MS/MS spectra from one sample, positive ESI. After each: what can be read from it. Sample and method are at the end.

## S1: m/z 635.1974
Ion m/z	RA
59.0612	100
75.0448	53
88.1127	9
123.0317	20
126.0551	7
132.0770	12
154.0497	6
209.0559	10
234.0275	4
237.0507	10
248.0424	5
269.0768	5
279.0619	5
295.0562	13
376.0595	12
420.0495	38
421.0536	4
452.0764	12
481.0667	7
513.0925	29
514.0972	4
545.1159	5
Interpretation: Fragments with one fitting formula: 88.1127 C5H14N+, 75.0448 C3H7O2+, 59.0612 C2H7N2+. Eluted at 0.6 min.

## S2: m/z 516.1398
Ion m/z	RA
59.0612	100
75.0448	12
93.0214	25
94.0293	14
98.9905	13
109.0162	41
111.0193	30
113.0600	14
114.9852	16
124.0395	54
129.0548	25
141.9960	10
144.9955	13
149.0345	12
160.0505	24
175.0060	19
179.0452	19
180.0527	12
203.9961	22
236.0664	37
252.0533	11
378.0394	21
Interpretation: Fragments with one fitting formula: 75.0448 C3H7O2+, 59.0612 C2H7N2+. Eluted at 0.6 min.

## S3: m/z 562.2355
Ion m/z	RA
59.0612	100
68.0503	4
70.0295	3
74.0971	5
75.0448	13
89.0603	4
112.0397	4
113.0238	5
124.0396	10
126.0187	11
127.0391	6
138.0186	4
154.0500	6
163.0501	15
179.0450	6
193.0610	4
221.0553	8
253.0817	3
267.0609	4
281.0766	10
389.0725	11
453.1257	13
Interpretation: Fragments with one fitting formula: 126.0187 C5H4NO3+, 75.0448 C3H7O2+, 59.0612 C2H7N2+. Eluted at 0.6 min.

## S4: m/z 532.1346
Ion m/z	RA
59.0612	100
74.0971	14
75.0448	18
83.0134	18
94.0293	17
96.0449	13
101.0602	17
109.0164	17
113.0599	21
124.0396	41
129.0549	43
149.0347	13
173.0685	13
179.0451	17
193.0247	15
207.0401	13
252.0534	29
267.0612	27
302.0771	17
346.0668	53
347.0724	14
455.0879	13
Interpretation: Fragments with one fitting formula: 83.0134 C4H3O2+, 75.0448 C3H7O2+, 59.0612 C2H7N2+. Eluted at 0.6 min.

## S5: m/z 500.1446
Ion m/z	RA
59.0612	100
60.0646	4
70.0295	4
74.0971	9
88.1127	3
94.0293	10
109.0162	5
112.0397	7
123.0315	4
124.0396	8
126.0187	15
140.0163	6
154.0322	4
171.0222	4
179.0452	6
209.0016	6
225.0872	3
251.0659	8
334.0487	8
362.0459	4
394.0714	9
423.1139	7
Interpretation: Fragments with one fitting formula: 126.0187 C5H4NO3+, 74.0971 C4H12N+, 59.0612 C2H7N2+. Eluted at 0.6 min.

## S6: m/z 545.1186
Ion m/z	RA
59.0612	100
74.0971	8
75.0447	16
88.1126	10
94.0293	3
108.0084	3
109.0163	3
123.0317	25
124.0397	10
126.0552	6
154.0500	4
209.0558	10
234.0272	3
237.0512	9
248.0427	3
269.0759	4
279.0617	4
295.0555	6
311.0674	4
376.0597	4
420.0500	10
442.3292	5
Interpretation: Fragments with one fitting formula: 88.1126 C5H14N+, 75.0447 C3H7O2+, 59.0612 C2H7N2+. Eluted at 0.6 min.

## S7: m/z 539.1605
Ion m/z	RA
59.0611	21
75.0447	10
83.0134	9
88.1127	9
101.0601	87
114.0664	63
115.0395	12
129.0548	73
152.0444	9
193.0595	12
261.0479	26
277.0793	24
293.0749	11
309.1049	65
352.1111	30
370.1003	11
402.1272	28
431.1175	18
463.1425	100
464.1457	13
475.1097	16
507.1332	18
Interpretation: Fragments with one fitting formula: 115.0395 C5H7O3+, 75.0447 C3H7O2+, 59.0611 C2H7N2+. Tentative formulas, best first: C22H27N4O12+ 0.12. Eluted at 0.6 min.

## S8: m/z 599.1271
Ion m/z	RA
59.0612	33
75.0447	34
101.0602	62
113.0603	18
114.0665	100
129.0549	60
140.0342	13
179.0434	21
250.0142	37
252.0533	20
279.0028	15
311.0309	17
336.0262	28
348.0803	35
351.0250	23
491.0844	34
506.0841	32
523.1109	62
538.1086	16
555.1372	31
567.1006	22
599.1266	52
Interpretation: Neutral losses: CH4O to 567.1006, CO2 to 555.1372. Fragments with one fitting formula: 140.0342 C6H6NO3+, 75.0447 C3H7O2+, 59.0612 C2H7N2+. Eluted at 0.6 min.

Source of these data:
Source: Homo sapiens
Extract: chloroform/methanol (2:1)
Material: plasma
Title: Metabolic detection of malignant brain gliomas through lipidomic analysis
